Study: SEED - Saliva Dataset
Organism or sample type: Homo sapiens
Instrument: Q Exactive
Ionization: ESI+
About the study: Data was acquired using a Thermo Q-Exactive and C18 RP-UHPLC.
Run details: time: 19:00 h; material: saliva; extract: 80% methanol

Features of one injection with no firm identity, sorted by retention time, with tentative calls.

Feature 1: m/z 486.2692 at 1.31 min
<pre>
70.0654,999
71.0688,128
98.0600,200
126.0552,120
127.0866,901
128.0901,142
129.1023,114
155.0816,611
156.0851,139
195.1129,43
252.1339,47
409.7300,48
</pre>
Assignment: By mass alone: 155.0816 C7H11N2O2+, 129.1023 C6H13N2O+, 127.0866 C6H11N2O+, 126.0552 C6H8NO2+, 98.0600 C5H8NO+, 70.0654 C4H8N+. Often a marker: 70.0654 (proline immonium); isomers are possible.

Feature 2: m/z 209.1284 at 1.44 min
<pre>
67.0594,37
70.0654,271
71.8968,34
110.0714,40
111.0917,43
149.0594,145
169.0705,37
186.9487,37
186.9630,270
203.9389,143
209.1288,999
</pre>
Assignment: Best ion formula, uncertain: C11H17N2O2+.

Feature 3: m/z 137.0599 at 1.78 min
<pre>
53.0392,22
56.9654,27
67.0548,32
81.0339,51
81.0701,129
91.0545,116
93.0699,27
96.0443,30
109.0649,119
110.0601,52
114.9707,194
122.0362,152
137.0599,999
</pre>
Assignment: Ion formula C8H9O2+; adduct and structure open. May be an in-source fragment. Confidence 1.00.
Annotated peaks: m/z 53.0392 C4H5+ (loss of C4H4O2); m/z 67.0548 C5H7+ (loss of C3H2O2); m/z 81.0339 C5H5O+ (loss of C3H4O); m/z 81.0701 C6H9+ (loss of C2O2); m/z 91.0545 C7H7+ (loss of CH2O2); m/z 93.0699 C7H9+ (loss of CO2); m/z 109.0649 C7H9O+ (loss of CO); m/z 122.0362 C7H6O2+•; m/z 137.0599 C8H9O2+ precursor

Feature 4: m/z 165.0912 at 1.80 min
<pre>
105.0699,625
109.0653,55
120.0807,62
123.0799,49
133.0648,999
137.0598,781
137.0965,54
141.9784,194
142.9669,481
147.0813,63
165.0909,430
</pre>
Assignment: Likely Isoeugenol, CC=Cc1ccc(O)c(OC)c1 or a close isomer (C10H12O2, [M+H]+). Likely class: Phenols. Confidence 0.73.
Chance of each structure: Isoeugenol, CC=Cc1ccc(O)c(OC)c1 as [M+H]+: 34%; 4-(1-hydroxypropyl)-2-methoxyphenol, CCC(O)c1ccc(O)c(OC)c1 as [M+H-H2O]+: 9%; 4-[(2S)-2-hydroxypropyl]-2-methoxyphenol, COc1cc(CC(C)O)ccc1O as [M+H-H2O]+: 5%; 2-methoxy-5-[(E)-prop-1-enyl]phenol, CC=Cc1ccc(OC)c(O)c1 as [M+H]+: 3%; other: 49%
Annotated peaks: m/z 105.0699 C8H9+ (loss of C2H4O2); m/z 109.0653 C7H9O+ (loss of C3H4O); m/z 123.0799 C8H11O+ (loss of C2H2O); m/z 133.0648 C9H9O+ (loss of CH4O); m/z 137.0598 C8H9O2+ (loss of C2H4); m/z 137.0965 C9H13O+ (loss of CO); m/z 147.0813 C10H11O+ (loss of H2O); m/z 165.0909 C10H13O2+ precursor

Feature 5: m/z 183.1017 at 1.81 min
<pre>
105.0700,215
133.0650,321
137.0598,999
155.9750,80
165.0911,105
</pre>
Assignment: Tentatively Dihydroconiferyl alcohol, COc1cc(CCCO)ccc1O (C10H14O3, [M+H]+). Confidence 0.68.
Chance of each structure for C10H14O3 [M+H]+: Dihydroconiferyl alcohol, COc1cc(CCCO)ccc1O: 68%; 5-(3-Hydroxypropyl)-2-methoxyphenol, COc1ccc(CCCO)cc1O: 6%; other: 26%
Annotated peaks: m/z 105.0700 C8H9+ (loss of C2H6O3); m/z 133.0650 C9H9O+ (loss of CH6O2); m/z 137.0598 C8H9O2+ (loss of C2H6O); m/z 165.0911 C10H13O2+ (loss of H2O)

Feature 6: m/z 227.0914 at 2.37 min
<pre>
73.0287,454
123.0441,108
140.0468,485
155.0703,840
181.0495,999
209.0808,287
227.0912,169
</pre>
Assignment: Likely COc1cc(C(=O)CCO)cc(OC)c1O (C11H14O5, [M+H]+). Likely class: Organooxygen compounds. Confidence 0.73.
Chance of each structure for C11H14O5 [M+H]+: COc1cc(C(=O)CCO)cc(OC)c1O: 73%; other: 27%
Annotated peaks: m/z 73.0287 C3H5O2+; m/z 123.0441 C7H7O2+; m/z 140.0468 C7H8O3+•; m/z 155.0703 C8H11O3+ (*c1cc(OC)c(O)c(OC)c1); m/z 181.0495 C9H9O4+ (loss of C2H6O); m/z 209.0808 C11H13O4+ (loss of H2O); m/z 227.0912 C11H15O5+ precursor

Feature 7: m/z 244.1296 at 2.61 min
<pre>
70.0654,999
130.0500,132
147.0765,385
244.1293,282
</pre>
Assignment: Likely Pro-Gln, NC(=O)CCC(NC(=O)C1CCCN1)C(=O)O or a close isomer (C10H17N3O4, [M+H]+). Confidence 0.83.
Chance of each structure for C10H17N3O4 [M+H]+: Pro-Gln, NC(=O)CCC(NC(=O)C1CCCN1)C(=O)O: 83%; other: 17%
Annotated peaks: m/z 70.0654 C4H8N+; m/z 130.0500 C5H8NO3+; m/z 147.0765 C5H11N2O3+ (loss of C5H7NO); m/z 244.1293 C10H18N3O4+ precursor

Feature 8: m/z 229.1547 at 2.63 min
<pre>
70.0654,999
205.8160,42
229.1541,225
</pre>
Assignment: C11H21N2O3+; most likely C11H20N2O3 as [M+H]+. No structure assigned. Confidence 0.76.
Chance of each structure for C11H20N2O3 [M+H]+: Pro-ile, CCC(C)C(NC(=O)C1CCCN1)C(=O)O: 20%; other: 80%
Annotated peaks: m/z 70.0654 C4H8N+; m/z 229.1541 C11H21N2O3+ precursor
